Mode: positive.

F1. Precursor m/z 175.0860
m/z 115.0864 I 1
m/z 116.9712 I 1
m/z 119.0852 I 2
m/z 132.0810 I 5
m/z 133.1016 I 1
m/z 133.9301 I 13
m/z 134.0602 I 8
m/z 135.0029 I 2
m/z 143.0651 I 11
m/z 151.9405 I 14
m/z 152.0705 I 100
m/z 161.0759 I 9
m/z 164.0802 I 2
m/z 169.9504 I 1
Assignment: Ion formula probably C10H11N2O+. This spectrum alone may not be enough to confirm it. Some main peaks are unassigned, so the spectrum may be mixed. Elutes at 7.4 min.

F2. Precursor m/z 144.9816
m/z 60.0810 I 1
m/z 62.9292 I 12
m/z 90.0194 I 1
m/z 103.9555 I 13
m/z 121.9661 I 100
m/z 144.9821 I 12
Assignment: Likely inorganic or metal-containing ion. Estimated probability 0.80. Elutes at 7.4 min.

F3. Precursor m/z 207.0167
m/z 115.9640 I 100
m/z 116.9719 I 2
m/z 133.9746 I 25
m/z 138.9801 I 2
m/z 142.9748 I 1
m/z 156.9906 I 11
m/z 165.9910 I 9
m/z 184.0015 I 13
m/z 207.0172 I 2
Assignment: Likely inorganic or metal-containing ion. Estimated probability 0.80. Elutes at 7.4 min.

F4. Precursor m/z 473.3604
m/z 80.9478 I 11
m/z 95.0854 I 8 C7H11+
m/z 107.0855 I 7 C8H11+
m/z 108.8884 I 6
m/z 109.1020 I 6 C8H13+
m/z 119.0854 I 7 C9H11+
m/z 121.1012 I 7 C9H13+
m/z 125.0385 I 6
m/z 134.9821 I 9
m/z 135.1173 I 6 C10H15+
m/z 163.1114 I 8 C11H15O+
m/z 177.1640 I 12 C13H21+
m/z 189.1636 I 33 C14H21+
m/z 203.1793 I 25 C15H23+
m/z 205.1588 I 100 C14H21O+
Assignment: Likely Corosolic acid, CC1CCC2(C(=O)O)CCC3(C)C(=CCC4C5(C)CC(O)C(O)C(C)(C)C5CCC43C)C2C1C or a close isomer (C30H48O4, [M+H]+). Class: Prenol lipids. Estimated probability 0.82. Elutes at 7.4 min.
Candidates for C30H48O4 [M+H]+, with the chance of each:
  Corosolic acid, CC1CCC2(C(=O)O)CCC3(C)C(=CCC4C5(C)CC(O)C(O)C(C)(C)C5CCC43C)C2C1C: 0.44
  Maslinic acid, CC1(C)CCC2(C(=O)O)CCC3(C)C(=CCC4C5(C)CC(O)C(O)C(C)(C)C5CCC43C)C2C1: 0.21
  CC1(C)CC(C(=O)O)C2CCC3(C)C(=CCC4C5(C)CC(O)C(O)C(C)(C)C5CCC43C)C2C1: 0.08
  Hederagenin, CC1(C)CCC2(C(=O)O)CCC3(C)C(=CCC4C5(C)CCC(O)C(C)(CO)C5CCC43C)C2C1: 0.05
  not listed: 0.22

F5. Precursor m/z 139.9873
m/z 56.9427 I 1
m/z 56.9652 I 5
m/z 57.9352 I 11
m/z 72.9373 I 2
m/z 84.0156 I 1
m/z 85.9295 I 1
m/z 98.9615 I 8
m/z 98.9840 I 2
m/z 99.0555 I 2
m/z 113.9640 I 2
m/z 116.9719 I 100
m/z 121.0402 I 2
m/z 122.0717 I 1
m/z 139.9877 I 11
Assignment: Likely inorganic or metal-containing ion. A better scan would help confirm this. Estimated probability 0.78. Elutes at 7.5 min.

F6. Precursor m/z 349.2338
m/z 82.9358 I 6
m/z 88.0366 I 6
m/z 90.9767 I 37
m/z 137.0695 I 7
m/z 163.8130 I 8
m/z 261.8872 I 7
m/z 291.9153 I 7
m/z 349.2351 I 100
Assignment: Ion formula probably C19H34NaO4+. Another ion of the same compound would help confirm this. Elutes at 7.4 min.

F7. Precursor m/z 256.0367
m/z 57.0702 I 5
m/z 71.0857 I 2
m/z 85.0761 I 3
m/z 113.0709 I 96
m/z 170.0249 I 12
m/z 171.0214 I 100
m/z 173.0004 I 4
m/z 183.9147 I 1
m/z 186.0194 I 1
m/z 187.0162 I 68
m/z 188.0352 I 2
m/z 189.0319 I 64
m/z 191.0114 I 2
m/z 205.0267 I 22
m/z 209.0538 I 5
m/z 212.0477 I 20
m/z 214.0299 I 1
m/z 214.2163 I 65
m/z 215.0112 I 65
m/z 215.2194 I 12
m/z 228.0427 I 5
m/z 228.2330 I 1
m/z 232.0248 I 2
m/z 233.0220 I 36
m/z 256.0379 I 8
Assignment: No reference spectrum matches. No confident formula. Precursor loses CO2 to 212.0477. Fragments with one fitting formula: 113.0709 C5H9N2O+. Elutes at 7.5 min.

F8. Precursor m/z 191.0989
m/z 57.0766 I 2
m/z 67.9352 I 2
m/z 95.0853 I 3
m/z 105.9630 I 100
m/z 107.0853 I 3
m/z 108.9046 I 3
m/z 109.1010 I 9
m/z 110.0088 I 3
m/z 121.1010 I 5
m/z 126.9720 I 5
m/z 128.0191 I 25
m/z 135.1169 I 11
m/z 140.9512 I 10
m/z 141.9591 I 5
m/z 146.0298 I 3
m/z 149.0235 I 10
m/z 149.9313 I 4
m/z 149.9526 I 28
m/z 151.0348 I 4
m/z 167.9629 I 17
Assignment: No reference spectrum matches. No confident formula. Elutes at 7.4 min.

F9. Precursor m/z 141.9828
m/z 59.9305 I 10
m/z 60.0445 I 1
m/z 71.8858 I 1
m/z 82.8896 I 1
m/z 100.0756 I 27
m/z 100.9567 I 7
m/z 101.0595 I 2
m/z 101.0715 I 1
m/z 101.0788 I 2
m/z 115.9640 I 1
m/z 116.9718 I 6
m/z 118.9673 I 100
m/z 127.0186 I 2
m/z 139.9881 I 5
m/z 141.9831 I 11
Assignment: Likely inorganic or metal-containing ion. Estimated probability 0.80. Elutes at 7.5 min.

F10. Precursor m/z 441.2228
m/z 71.0858 I 2 C5H11+
m/z 89.0596 I 19
m/z 90.9761 I 2
m/z 100.0311 I 2
m/z 115.0869 I 2
m/z 118.8896 I 2
m/z 121.1010 I 2 C9H13+
m/z 133.0860 I 11
m/z 133.9764 I 2
m/z 358.1477 I 7
m/z 359.1470 I 3 C18H24NaO6+ loss of C6H10
m/z 397.3070 I 9
m/z 420.4875 I 3
m/z 441.2236 I 100 C24H34NaO6+ precursor
Assignment: Ion formula probably C24H34NaO6+. A better scan would help confirm this. Estimated probability 0.74. Elutes at 7.4 min.

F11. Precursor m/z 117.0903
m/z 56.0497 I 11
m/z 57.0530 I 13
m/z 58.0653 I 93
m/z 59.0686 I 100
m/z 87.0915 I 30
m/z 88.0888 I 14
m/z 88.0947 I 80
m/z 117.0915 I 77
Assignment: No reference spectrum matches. No confident formula. Fragments with one fitting formula: 87.0915 C4H11N2+, 58.0653 C3H8N+, 56.0497 C3H6N+. Elutes at 7.5 min.

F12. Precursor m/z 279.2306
m/z 57.0703 I 12 C4H9+
m/z 67.0544 I 33 C5H7+
m/z 69.0701 I 6 C5H9+
m/z 71.0856 I 94 C5H11+
m/z 79.0543 I 5 C6H7+
m/z 81.0698 I 50 C6H9+
m/z 83.0855 I 9 C6H11+
m/z 91.0541 I 11 C7H7+
m/z 93.0700 I 11 C7H9+
m/z 95.0855 I 41 C7H11+
m/z 97.1013 I 5 C7H13+
m/z 99.0804 I 100 C6H11O+
m/z 105.0697 I 10 C8H9+
m/z 107.0855 I 12 C8H11+
m/z 109.1013 I 22 C8H13+
m/z 113.0964 I 5 C7H13O+
m/z 119.0855 I 11 C9H11+
m/z 121.1012 I 17 C9H13+
m/z 123.1168 I 11 C9H15+
m/z 127.1115 I 9 C8H15O+
m/z 131.0853 I 10 C10H11+
m/z 135.1166 I 17 C10H15+
m/z 137.1322 I 9 C10H17+
m/z 147.1168 I 74 C11H15+
m/z 149.0232 I 28
m/z 149.1322 I 5 C11H17+
m/z 153.1272 I 14 C10H17O+
m/z 163.1118 I 11 C11H15O+
m/z 163.1479 I 15 C12H19+
m/z 165.1274 I 50 C11H17O+
m/z 173.1327 I 6
m/z 181.1586 I 11 C12H21O+ loss of C6H10O
m/z 192.9107 I 5
m/z 243.2106 I 13 C18H27+ loss of 2 H2O
m/z 261.2213 I 13 C18H29O+ loss of H2O
m/z 279.2319 I 26 C18H31O2+ precursor
Assignment: Ion formula C18H31O2+; adduct and structure open. Class: Fatty Acyls. Estimated probability 1.00. Elutes at 7.5 min.

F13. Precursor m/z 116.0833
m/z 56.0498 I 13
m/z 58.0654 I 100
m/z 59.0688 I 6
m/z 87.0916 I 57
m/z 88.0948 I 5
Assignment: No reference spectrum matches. No confident formula. Fragments with one fitting formula: 58.0654 C3H8N+, 56.0498 C3H6N+. Elutes at 7.4 min.

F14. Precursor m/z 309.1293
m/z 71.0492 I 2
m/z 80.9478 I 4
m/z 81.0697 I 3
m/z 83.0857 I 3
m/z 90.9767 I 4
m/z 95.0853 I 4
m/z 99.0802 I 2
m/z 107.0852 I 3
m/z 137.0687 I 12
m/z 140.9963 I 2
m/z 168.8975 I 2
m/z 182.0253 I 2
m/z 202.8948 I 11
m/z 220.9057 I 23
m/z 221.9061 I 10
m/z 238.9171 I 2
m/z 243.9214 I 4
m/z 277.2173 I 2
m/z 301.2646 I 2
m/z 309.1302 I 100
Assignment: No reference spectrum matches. No confident formula. Fragments with one fitting formula: 107.0852 C8H11+, 99.0802 C6H11O+, 95.0853 C7H11+, 83.0857 C6H11+, 81.0697 C6H9+, 71.0492 C4H7O+. Elutes at 7.4 min.

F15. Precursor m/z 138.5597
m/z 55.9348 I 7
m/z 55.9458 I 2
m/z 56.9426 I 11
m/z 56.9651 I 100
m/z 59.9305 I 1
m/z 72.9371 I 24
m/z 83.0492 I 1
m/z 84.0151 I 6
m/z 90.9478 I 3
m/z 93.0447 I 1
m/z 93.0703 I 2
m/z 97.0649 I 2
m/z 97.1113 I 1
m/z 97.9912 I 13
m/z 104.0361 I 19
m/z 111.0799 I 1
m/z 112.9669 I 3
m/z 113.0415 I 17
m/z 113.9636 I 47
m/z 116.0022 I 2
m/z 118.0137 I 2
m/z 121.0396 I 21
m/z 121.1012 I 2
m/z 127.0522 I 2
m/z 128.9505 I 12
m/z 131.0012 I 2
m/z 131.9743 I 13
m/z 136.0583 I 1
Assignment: Likely inorganic or metal-containing ion. Estimated probability 0.80. Elutes at 7.5 min.

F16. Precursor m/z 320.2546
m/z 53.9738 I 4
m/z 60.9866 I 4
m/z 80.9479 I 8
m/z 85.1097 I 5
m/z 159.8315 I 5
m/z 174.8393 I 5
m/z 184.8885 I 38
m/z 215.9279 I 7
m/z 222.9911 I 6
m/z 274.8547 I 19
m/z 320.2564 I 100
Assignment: Ion formula C18H35NNaO2+; adduct and structure open. Another ion of the same compound would help confirm this. Elutes at 7.4 min.

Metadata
Organism or sample type: Ursus arctos
Acquired on: Q Exactive
Extract: 50% methanol
Material: feces
Method: LC-MS/MS, Q Exactive, DDA
Dataset: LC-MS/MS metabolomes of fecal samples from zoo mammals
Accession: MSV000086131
